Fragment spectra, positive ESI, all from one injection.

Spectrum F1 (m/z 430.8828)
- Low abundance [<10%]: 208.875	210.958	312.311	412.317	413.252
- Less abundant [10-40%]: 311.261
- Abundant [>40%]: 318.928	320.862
Likely inorganic or metal-containing ion. A better scan would help confirm this. Confidence 0.78. Retention 44.6 min.

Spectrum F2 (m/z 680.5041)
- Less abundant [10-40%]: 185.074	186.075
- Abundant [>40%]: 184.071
Likely inorganic or metal-containing ion. A better scan would help confirm this. Confidence 0.68. Retention 46.6 min.

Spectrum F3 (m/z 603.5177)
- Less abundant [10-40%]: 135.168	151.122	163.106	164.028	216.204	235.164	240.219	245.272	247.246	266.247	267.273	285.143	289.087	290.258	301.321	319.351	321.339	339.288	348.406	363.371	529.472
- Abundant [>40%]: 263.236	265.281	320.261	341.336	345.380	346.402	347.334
Fragments with one fitting formula: 151.122 C9H15N2+. Formula: undetermined. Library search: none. Retention 47.4 min.

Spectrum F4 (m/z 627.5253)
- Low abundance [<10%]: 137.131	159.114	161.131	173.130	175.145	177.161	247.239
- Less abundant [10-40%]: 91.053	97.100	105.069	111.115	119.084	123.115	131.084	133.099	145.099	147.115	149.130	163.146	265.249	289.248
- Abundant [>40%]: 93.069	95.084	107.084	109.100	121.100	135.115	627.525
Tentative composition C41H69O4+. The selected precursor is its M+2 isotope peak. Retention 47.7 min.

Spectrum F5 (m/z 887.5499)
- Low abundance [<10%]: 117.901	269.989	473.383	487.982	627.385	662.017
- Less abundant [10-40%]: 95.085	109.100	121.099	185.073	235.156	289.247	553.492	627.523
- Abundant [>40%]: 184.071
Fragments with one fitting formula: 109.100 C8H13+, 95.085 C7H11+. Formula: undetermined. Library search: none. Retention 47.8 min.

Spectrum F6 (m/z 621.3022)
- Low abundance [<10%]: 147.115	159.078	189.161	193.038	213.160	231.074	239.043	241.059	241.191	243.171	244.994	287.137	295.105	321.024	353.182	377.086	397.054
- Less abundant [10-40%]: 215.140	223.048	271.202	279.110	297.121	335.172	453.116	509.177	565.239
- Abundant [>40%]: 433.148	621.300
Losses from the precursor: C4H8 to 565.239. Ranked ion formulas (unconfirmed): C31H45N2O11+ 0.09. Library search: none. Retention 48.3 min.

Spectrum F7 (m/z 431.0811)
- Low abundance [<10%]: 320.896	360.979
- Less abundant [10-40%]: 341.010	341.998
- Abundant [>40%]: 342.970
Likely inorganic or metal-containing ion. Confidence 0.80. Retention 50.7 min.

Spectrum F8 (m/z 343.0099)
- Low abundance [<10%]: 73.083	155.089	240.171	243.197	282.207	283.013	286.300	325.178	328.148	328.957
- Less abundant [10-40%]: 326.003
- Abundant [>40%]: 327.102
Likely inorganic or metal-containing ion. A better scan would help confirm this. Confidence 0.78. Retention 50.7 min.

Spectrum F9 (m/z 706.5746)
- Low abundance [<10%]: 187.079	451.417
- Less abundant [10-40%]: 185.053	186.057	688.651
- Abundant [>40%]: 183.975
The ion is C39H81NO7P+. A better scan would help confirm this. Retention 50.8 min.

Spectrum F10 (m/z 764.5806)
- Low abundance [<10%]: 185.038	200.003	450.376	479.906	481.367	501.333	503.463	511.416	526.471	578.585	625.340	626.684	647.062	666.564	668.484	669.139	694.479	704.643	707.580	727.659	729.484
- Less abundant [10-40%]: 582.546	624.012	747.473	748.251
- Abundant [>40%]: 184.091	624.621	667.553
Tentative composition C41H83NO9P+. A better scan would help confirm this. Retention 51.6 min.

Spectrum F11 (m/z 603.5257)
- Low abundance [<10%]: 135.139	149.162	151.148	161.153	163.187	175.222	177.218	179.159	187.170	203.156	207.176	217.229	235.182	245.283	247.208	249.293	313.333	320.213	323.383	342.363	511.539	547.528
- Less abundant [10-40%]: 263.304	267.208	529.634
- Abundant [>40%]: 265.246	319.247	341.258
Fragments with one fitting formula: 161.153 C9H21O2+, 151.148 C11H19+. Formula: undetermined. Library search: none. Retention 52.2 min.

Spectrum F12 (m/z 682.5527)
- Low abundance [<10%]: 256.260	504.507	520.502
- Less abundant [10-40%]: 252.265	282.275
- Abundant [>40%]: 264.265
Likely inorganic or metal-containing ion. A better scan would help confirm this. Confidence 0.78. Retention 52.5 min.

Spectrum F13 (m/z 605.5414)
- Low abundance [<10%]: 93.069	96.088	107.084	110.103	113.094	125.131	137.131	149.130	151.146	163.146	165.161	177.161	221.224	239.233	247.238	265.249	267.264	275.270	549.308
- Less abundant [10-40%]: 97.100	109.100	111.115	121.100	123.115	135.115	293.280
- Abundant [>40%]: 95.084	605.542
Tentative composition C39H71O4+. The selected precursor is its M+2 isotope peak. Retention 52.5 min.

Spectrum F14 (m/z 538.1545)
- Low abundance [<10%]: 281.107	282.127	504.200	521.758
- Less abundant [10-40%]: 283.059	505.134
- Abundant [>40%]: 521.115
Ranked ion formulas (unconfirmed): C28H28NO8S+ 0.11. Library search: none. Retention 55.7 min.

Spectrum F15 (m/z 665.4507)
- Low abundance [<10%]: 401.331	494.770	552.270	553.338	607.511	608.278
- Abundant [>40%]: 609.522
Tentative composition C42H64O4P+. The selected precursor is its M+2 isotope peak. Retention 59.1 min.

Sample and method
Organism or sample type: Homo sapiens
Instrument: LTQ Orbitrap Velos
Treatment: mock infection
Material: cultured lung cells, lipid extract
Extract: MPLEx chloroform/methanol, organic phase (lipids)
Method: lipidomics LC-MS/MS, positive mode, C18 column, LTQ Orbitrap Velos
Time: 24 h
Strain: Calu-3
Study: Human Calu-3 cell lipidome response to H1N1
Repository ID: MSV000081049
